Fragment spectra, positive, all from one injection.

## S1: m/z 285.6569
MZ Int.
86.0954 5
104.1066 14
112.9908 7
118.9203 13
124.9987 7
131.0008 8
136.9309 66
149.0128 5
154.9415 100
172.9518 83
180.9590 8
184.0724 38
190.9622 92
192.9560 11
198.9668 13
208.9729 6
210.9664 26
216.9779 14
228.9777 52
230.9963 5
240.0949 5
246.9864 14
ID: Likely inorganic or metal-containing ion. Confidence 0.80. Retention 383 s.

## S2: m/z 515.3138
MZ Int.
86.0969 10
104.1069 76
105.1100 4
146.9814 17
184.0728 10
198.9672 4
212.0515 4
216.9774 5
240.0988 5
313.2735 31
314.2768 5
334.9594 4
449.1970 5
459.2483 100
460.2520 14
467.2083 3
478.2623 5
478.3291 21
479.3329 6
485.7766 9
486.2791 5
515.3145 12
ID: By mass alone: 104.1069 C5H14NO+, 86.0969 C5H12N+. Retention 385 s.

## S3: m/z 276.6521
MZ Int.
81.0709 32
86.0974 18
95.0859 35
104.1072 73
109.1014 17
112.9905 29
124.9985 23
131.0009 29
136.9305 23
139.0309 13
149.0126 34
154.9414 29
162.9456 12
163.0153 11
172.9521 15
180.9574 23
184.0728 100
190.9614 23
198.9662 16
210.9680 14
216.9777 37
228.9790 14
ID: Likely inorganic or metal-containing ion. A better scan would help confirm this. Confidence 0.78. Retention 387 s.

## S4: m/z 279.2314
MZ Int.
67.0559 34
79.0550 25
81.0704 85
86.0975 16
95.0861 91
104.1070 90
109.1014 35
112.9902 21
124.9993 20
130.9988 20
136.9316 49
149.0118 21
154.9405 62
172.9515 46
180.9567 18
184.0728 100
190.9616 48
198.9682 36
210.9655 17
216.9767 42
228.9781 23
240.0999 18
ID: By mass alone: 109.1014 C8H13+. Retention 389 s.

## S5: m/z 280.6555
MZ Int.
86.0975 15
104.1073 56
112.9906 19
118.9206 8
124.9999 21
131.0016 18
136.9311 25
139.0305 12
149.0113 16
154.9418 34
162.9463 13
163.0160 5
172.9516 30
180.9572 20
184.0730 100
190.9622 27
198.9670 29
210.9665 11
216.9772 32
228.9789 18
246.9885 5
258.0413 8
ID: Likely inorganic or metal-containing ion. A better scan would help confirm this. Confidence 0.78. Retention 398 s.

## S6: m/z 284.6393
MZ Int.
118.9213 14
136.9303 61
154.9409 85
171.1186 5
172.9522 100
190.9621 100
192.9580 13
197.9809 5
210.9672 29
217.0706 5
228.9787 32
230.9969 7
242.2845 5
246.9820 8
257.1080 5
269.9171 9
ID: Likely inorganic or metal-containing ion. Confidence 0.80. Retention 401 s.

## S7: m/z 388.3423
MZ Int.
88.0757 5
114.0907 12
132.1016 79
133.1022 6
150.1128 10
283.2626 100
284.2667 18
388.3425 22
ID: [M+H]+ of C22H45NO4; a weak lead is 2-[bis(2-hydroxyethyl)amino]ethyl hexadecanoate, CCCCCCCCCCCCCCCC(=O)OCCN(CCO)CCO or something close to it. Class: Fatty Acyls. Confidence 0.50. Retention 406 s.
Structure candidates for C22H45NO4 [M+H]+, most likely first: 2-[bis(2-hydroxyethyl)amino]ethyl hexadecanoate, CCCCCCCCCCCCCCCC(=O)OCCN(CCO)CCO (43%) | something else (57%)

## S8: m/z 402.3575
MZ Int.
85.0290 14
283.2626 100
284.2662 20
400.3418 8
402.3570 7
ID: [M]+ of C23H48NO4; a weak lead is 2-hexadecanoyloxyethyl-bis(2-hydroxyethyl)-methylazanium, CCCCCCCCCCCCCCCC(=O)OCC[N+](C)(CCO)CCO or something close to it. Confidence 0.69. Retention 411 s.
Structure candidates, most likely first: 2-hexadecanoyloxyethyl-bis(2-hydroxyethyl)-methylazanium, CCCCCCCCCCCCCCCC(=O)OCC[N+](C)(CCO)CCO as [M]+ (69%) | 2-[2-[2-(methylamino)ethoxy]ethoxy]ethyl hexadecanoate, CCCCCCCCCCCCCCCC(=O)OCCOCCOCCNC as [M+H]+ (3%) | something else (28%)

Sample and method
Organism or sample type: Mus musculus
Acquired on: impact
Preparation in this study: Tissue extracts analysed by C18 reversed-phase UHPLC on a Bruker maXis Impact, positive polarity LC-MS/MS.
Sample metadata: method: C18 RP-UHPLC positive maXis Impact; material: vagina
Keywords: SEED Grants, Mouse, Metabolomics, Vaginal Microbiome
